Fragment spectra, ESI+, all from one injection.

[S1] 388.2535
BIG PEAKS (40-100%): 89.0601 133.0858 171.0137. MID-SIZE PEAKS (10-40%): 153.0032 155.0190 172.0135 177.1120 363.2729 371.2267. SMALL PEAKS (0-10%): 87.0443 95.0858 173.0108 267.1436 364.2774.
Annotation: Likely Octaethylene glycol, OCCOCCOCCOCCOCCOCCOCCOCCO (C16H34O9, [M+NH4]+). Retention time: 20 s.
Peaks:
  87.0443 = C4H7O2+
  89.0601 = C4H9O2+
  95.0858 = C7H11+
  133.0858 = C6H13O3+
  153.0032 = C3H5O7+
  155.0190 = C3H7O7+
  171.0137 = C3H7O8+
  177.1120 = C8H17O4+
  371.2267 = C16H35O9+ (NH3 lost)
Candidates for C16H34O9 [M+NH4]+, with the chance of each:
  Octaethylene glycol, OCCOCCOCCOCCOCCOCCOCCOCCO 0.83
  none of these 0.17

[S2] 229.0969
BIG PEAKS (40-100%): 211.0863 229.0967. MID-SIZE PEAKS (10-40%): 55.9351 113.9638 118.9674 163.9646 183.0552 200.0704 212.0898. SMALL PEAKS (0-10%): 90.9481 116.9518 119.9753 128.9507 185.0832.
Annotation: C13H13N2O2+; most likely C13H12N2O2 as [M+H]+. No structure assigned. Retention time: 20 s.
Peaks:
  183.0552 = C11H7N2O+ (C2H6O lost)
  185.0832 = C12H11NO+•
  200.0704 = C12H10NO2+ (CH3N lost)
  211.0863 = C13H11N2O+ (H2O lost)
  229.0967 = precursor
Candidates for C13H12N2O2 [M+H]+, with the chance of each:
  1-hydroxy-2-phenyl-1,5,6,7-tetrahydro-4H-benzimidazol-4-one, O=C1CCCc2c1nc(-c1ccccc1)n2O 0.14
  none of these 0.86

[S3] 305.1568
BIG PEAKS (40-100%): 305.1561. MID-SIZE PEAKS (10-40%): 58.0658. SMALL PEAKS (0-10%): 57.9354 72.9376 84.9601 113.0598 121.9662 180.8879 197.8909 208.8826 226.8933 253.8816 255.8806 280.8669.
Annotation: Fragments with one fitting formula: 113.0598 C6H9O2+, 58.0658 C3H8N+. Formula: undetermined. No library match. Retention time: 21 s.

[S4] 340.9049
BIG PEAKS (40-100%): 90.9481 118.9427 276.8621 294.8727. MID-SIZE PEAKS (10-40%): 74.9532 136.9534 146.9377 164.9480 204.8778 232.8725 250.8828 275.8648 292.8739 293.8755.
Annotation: Likely inorganic or metal-containing ion. Retention time: 17 s.

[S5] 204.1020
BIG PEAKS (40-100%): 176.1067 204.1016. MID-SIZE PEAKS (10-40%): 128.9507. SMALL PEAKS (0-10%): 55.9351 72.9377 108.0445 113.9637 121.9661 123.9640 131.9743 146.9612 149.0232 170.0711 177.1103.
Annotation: Ion formula probably C12H14NO2+. Retention time: 21 s.
Peaks:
  176.1067 = C11H14NO+ (CO lost)
  204.1016 = precursor

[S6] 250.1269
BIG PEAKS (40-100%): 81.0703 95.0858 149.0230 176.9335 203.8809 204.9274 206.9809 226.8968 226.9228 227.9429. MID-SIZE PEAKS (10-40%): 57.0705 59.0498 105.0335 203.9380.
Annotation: Ion formula C10H20NO6+; adduct and structure open. A better scan would help confirm this. Much of the strong signal is not assigned to this ion. Retention time: 21 s.

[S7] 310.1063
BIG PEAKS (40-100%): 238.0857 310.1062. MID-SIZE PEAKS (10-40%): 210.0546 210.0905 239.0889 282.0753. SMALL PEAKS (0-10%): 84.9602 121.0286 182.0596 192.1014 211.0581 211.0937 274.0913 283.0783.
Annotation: Ion formula probably C18H16NO4+. Retention time: 20 s.
Peaks:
  182.0596 = C12H8NO+ (C6H8O3 lost)
  210.0546 = C13H8NO2+ (C5H8O2 lost)
  210.0905 = C14H12NO+ (C4H4O3 lost)
  238.0857 = C15H12NO2+ (C3H4O2 lost)
  282.0753 = C16H12NO4+ (C2H4 lost)
  310.1062 = precursor

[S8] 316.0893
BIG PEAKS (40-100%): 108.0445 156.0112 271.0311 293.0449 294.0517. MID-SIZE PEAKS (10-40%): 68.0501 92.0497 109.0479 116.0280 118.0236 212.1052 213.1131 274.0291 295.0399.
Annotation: Mass differences fit C2H7N to 271.0311. Fragments with one fitting formula: 108.0445 C6H6NO+, 92.0497 C6H6N+, 68.0501 C4H6N+. Formula: undetermined. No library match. Retention time: 23 s.

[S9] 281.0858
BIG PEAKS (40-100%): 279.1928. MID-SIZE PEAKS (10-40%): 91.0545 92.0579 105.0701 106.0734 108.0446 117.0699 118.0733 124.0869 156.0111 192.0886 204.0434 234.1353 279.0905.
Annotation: Fragments with one fitting formula: 124.0869 C6H10N3+, 117.0699 C9H9+, 105.0701 C8H9+, 91.0545 C7H7+. Formula: undetermined. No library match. Retention time: 25 s.

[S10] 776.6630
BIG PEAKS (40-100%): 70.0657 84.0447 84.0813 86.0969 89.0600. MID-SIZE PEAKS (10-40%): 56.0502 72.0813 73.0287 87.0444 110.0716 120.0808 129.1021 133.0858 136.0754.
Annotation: Fragments with one fitting formula: 133.0858 C6H13O3+, 129.1021 C6H13N2O+, 120.0808 C8H10N+, 89.0600 C4H9O2+, 87.0444 C4H7O2+, 86.0969 C5H12N+, 84.0813 C5H10N+, 84.0447 C4H6NO+, 73.0287 C3H5O2+, 72.0813 C4H10N+, 70.0657 C4H8N+, 56.0502 C3H6N+. Formula: undetermined. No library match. Retention time: 18 s.

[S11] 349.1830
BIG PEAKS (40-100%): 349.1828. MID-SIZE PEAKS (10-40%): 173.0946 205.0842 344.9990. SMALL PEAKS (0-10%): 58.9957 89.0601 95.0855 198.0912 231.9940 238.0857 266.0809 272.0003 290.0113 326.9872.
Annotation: Ion formula C14H30NaO8+; adduct and structure open. This ion alone may not settle the call. Retention time: 22 s.

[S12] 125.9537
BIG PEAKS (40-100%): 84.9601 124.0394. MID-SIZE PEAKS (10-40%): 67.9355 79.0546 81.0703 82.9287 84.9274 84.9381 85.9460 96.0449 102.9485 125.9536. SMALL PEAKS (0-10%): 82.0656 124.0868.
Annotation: Formula: undetermined. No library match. Retention time: 18 s.

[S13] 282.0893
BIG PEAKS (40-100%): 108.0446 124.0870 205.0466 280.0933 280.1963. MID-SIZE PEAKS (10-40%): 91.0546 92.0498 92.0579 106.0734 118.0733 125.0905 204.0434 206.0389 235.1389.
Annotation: Mass differences fit C6H6 to 204.0434. Fragments with one fitting formula: 124.0870 C6H10N3+, 108.0446 C6H6NO+, 92.0498 C6H6N+, 91.0546 C7H7+. Formula: undetermined. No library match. Retention time: 24 s.

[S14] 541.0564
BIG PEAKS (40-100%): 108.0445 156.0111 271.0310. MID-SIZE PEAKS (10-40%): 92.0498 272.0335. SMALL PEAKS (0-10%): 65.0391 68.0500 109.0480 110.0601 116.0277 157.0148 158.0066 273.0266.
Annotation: The ion at 271.0310 would be the monomer if this is a proton-bound dimer. Fragments with one fitting formula: 110.0601 C6H8NO+, 108.0445 C6H6NO+, 92.0498 C6H6N+, 68.0500 C4H6N+. Formula: undetermined. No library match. Retention time: 23 s.

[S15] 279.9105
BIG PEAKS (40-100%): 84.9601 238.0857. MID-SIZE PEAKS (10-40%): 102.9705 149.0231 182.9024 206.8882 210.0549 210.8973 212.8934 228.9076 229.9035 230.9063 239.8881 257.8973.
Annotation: Likely inorganic or metal-containing ion. Retention time: 18 s.

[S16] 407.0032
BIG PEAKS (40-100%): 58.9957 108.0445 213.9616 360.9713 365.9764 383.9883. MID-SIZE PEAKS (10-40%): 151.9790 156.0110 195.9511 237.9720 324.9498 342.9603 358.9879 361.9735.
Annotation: Likely inorganic or metal-containing ion. Retention time: 24 s.

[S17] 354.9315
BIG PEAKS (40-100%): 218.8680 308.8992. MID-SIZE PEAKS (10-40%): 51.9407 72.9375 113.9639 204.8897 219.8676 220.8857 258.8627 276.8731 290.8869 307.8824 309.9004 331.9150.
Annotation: Likely inorganic or metal-containing ion. Retention time: 17 s.

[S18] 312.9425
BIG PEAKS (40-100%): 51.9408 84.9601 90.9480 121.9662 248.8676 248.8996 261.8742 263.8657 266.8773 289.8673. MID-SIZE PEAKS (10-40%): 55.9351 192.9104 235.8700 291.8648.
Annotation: Likely inorganic or metal-containing ion. Retention time: 17 s.

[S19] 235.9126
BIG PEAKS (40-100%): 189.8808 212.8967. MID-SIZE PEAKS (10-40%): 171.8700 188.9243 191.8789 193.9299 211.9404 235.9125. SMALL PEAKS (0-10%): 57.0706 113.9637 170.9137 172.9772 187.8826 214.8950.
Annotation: Likely inorganic or metal-containing ion. Retention time: 18 s.

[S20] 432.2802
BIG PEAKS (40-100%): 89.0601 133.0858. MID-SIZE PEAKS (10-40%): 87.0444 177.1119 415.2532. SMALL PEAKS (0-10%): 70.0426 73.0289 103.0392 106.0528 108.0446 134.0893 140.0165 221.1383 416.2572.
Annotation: Likely Nonaethylene glycol, OCCOCCOCCOCCOCCOCCOCCOCCOCCO (C18H38O10, [M+NH4]+). Likely class: Organooxygen compounds. Retention time: 22 s.
Peaks:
  87.0444 = C4H7O2+
  89.0601 = C4H9O2+
  133.0858 = C6H13O3+
  177.1119 = C8H17O4+
  221.1383 = C10H21O5+
  415.2532 = C18H39O10+ (NH3 lost)
Candidates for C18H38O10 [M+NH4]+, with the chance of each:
  Nonaethylene glycol, OCCOCCOCCOCCOCCOCCOCCOCCOCCO 0.86
  none of these 0.14

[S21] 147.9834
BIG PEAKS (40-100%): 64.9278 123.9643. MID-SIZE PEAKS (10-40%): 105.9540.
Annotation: Likely inorganic or metal-containing ion. Retention time: 19 s.

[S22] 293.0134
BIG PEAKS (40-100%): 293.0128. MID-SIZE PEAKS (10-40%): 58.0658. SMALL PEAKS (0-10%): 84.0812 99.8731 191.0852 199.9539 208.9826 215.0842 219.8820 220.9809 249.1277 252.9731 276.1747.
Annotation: Likely sulfamethizole, Cc1nnc(NS(=O)(=O)c2ccc(N)cc2)s1 (C9H10N4O2S2, [M+Na]+). Likely class: Benzene and substituted derivatives. This ion alone may not settle the call. Retention time: 22 s.
Peaks:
  58.0658 = C3H8N+
  293.0128 = precursor

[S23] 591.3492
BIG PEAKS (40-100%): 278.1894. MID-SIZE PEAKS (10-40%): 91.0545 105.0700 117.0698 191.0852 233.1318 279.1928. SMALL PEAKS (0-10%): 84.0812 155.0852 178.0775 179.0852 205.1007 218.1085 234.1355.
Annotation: Fragments with one fitting formula: 155.0852 C12H11+, 117.0698 C9H9+, 105.0700 C8H9+, 91.0545 C7H7+, 84.0812 C5H10N+. Tentative formulas, best first: C28H51N2O11+ (score 0.09, explains 95%). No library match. Retention time: 25 s.

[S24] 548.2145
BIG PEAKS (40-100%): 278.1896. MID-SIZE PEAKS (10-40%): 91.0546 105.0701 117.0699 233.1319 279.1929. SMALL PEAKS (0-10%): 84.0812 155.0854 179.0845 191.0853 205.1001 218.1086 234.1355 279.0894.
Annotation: Fragments with one fitting formula: 155.0854 C12H11+, 117.0699 C9H9+, 105.0701 C8H9+, 91.0546 C7H7+, 84.0812 C5H10N+. Formula: undetermined. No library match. Retention time: 24 s.

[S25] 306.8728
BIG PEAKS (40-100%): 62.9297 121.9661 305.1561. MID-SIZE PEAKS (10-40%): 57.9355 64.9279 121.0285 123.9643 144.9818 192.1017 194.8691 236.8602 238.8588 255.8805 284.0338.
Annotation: Likely inorganic or metal-containing ion. Retention time: 18 s.

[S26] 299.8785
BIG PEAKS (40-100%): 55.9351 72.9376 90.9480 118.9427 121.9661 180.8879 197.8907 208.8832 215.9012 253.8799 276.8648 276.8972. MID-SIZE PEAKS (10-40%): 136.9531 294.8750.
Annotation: Likely inorganic or metal-containing ion. Retention time: 18 s.

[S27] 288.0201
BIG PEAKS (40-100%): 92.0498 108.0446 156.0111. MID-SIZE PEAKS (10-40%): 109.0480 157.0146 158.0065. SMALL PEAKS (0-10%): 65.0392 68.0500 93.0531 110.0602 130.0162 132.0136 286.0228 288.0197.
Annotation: Tentatively Cc1onc(NS(=O)(=O)c2ccc(N)cc2)c1Cl or a related isomer (C10H10ClN3O3S, [M+H]+). Retention time: 25 s.
Peaks:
  65.0392 = C5H5+
  68.0500 = C4H6N+
  92.0498 = C6H6N+ (C4H5ClN2O3S lost)
  108.0446 = C6H6NO+ (C4H5ClN2O2S lost)
  110.0602 = C6H8NO+ (C4H3ClN2O2S lost)
  156.0111 = C6H6NO2S+ (C4H5ClN2O lost)
  288.0197 = precursor
Candidates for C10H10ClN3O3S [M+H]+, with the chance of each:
  Cc1onc(NS(=O)(=O)c2ccc(N)cc2)c1Cl 0.39
  none of these 0.61

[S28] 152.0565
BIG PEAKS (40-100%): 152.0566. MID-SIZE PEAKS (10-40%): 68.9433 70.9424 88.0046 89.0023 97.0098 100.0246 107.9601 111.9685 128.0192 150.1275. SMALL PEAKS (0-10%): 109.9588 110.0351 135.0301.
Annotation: Ion formula probably C5H6N5O+. Much of the strong signal is not assigned to this ion. Retention time: 19 s.

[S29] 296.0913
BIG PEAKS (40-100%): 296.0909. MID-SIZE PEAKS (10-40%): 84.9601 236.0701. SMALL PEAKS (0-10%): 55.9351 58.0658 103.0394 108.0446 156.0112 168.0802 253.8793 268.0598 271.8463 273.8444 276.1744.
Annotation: Ion formula probably C17H14NO4+. Retention time: 20 s.

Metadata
MS platform: Q Exactive Plus
Run type: pooled QC
Method: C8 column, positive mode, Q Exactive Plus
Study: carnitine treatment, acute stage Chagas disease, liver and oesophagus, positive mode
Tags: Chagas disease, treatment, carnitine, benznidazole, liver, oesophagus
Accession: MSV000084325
